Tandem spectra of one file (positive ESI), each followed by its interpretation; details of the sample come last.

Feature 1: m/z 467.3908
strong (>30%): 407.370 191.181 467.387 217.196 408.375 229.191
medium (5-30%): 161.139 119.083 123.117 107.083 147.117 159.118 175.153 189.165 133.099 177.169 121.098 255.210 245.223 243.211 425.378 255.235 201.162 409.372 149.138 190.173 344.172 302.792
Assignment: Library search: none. No confident formula. Precursor loses C2H4O2 to 407.370. Fragments with one fitting formula: 147.117 C11H15+, 123.117 C9H15+. Observed at 500 s.

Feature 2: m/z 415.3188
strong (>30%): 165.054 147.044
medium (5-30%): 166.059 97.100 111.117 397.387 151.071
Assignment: Best ion formula, uncertain: C27H43O3+. This scan alone may not settle the call. Observed at 512 s.

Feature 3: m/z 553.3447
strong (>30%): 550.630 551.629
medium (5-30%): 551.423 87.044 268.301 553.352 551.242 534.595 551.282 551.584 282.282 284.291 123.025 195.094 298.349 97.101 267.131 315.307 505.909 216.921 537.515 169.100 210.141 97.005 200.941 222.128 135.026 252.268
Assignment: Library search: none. No confident formula. Fragments with one fitting formula: 97.101 C7H13+, 87.044 C4H7O2+. Observed at 558 s.

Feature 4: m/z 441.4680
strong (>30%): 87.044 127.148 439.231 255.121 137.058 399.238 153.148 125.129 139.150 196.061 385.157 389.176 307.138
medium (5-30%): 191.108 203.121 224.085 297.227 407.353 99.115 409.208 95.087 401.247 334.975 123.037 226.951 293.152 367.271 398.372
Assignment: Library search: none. No confident formula. Fragments with one fitting formula: 127.148 C9H19+, 87.044 C4H7O2+. Observed at 597 s.

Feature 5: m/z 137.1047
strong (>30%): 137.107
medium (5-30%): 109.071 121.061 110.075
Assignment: Likely formula C8H12N2 ([M+H]+, ion C8H13N2+). Observed at 616 s.

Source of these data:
Organism: Homo sapiens
Acquired on: impact
Preparation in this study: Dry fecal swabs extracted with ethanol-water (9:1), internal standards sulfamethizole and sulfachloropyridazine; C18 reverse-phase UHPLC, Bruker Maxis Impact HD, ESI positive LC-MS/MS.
Run details: method: C18 reverse phase, ESI positive, Maxis Impact HD; clinical group: healthy; extract: ethanol-water (9:1); material: feces; time: day 24
Project: Malawi Legume Study
Accession: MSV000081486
